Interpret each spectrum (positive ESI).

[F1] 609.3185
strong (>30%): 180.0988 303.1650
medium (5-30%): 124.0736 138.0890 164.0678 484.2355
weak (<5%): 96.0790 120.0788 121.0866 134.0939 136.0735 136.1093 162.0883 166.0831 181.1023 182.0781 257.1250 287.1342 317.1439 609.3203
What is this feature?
Best ion formula, uncertain: C33H43N4O7+. What was isolated is the M+2 isotope of that ion. Confidence 0.57. Retention time: 317 s.

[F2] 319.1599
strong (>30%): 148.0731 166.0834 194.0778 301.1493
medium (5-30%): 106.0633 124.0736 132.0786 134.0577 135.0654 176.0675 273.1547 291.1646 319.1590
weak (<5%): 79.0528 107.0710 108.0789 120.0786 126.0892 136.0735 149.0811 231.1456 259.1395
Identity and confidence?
Losses from the precursor: H2O to 301.1493, CH2O2 to 273.1547. Retention time: 318 s.

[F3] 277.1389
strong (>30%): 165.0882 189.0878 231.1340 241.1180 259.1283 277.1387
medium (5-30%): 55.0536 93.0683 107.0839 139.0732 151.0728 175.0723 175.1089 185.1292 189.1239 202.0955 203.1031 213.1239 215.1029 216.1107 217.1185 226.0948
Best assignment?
Losses from the precursor: H2O to 259.1283, 2 H2O to 241.1180, CH2O2 to 231.1340, C2H4O2 to 217.1185. Fragments with one fitting formula: 55.0536 C4H7+. Retention time: 322 s.

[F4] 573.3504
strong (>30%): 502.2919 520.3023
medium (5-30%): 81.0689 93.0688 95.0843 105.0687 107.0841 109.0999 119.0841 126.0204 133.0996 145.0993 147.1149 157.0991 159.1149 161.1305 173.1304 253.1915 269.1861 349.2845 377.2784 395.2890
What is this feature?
No annotation. Retention time: 331 s.

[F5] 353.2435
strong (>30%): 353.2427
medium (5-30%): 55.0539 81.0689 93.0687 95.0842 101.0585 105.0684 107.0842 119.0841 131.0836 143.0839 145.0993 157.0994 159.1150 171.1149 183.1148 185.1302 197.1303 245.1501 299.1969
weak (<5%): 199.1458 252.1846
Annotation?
Best ion formula, uncertain: C19H33N2O4+. This spectrum alone may not be enough to confirm it. Retention time: 333 s.

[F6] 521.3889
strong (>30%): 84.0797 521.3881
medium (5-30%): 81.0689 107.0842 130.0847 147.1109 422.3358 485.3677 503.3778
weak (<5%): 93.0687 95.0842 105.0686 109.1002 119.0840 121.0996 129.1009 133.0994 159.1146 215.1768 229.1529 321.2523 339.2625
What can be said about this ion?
Losses from the precursor: H2O to 503.3778, 2 H2O to 485.3677. Retention time: 338 s.

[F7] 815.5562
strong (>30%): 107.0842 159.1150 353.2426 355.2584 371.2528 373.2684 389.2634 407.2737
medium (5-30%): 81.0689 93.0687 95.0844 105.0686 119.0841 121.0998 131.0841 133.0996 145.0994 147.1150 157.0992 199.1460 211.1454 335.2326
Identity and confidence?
Ion formula C46H81NaO8P+; adduct and structure open. Another ion of the same compound would help confirm this. Retention time: 346 s.

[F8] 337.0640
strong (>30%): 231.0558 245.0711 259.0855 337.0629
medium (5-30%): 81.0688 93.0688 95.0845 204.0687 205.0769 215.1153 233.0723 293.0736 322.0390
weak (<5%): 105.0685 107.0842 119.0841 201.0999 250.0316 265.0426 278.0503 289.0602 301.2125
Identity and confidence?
Ranked ion formulas (unconfirmed): C18H13N2O3S+ 0.31. Retention time: 349 s.

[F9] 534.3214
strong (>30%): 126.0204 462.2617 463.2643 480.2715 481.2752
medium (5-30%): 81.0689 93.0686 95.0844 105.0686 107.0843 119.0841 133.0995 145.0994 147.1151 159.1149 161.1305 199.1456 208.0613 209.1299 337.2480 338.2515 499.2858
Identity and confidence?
No annotation. Retention time: 349 s.

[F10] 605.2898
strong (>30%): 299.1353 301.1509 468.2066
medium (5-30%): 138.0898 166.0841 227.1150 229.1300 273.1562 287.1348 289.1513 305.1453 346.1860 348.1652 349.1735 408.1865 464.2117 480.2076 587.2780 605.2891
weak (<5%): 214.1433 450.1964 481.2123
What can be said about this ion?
Losses from the precursor: H2O to 587.2780. Retention time: 351 s.

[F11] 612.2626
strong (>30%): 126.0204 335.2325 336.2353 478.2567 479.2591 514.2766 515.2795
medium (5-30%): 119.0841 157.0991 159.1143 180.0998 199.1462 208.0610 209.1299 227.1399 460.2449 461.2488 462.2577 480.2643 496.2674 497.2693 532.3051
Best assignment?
Losses from the precursor: SO3 to 532.3051. Retention time: 355 s.

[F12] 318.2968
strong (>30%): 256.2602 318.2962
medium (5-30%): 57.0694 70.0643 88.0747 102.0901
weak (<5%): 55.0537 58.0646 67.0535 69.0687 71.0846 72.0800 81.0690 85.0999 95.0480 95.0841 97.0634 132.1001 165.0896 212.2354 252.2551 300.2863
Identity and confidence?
Fragments with one fitting formula: 70.0643 C4H8N+, 57.0694 C4H9+. Possible markers: 70.0643 (proline immonium). Retention time: 358 s.

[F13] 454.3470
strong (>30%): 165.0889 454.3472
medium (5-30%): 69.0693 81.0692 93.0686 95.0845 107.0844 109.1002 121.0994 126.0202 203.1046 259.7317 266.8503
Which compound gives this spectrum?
Fragments with one fitting formula: 81.0692 C6H9+, 69.0693 C5H9+. Retention time: 365 s.

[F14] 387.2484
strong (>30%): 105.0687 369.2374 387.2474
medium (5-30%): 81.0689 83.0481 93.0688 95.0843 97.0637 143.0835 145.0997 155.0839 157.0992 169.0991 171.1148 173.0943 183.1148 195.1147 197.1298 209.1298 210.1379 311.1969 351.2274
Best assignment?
Losses from the precursor: H2O to 369.2374, 2 H2O to 351.2274. Retention time: 365 s.

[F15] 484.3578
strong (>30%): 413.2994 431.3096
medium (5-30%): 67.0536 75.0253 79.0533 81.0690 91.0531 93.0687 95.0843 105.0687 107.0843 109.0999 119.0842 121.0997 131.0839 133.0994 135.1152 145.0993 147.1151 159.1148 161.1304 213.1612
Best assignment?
Fragments with one fitting formula: 81.0690 C6H9+, 67.0536 C5H7+. Retention time: 367 s.

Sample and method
Source: Mus musculus
Acquired on: Q Exactive
Study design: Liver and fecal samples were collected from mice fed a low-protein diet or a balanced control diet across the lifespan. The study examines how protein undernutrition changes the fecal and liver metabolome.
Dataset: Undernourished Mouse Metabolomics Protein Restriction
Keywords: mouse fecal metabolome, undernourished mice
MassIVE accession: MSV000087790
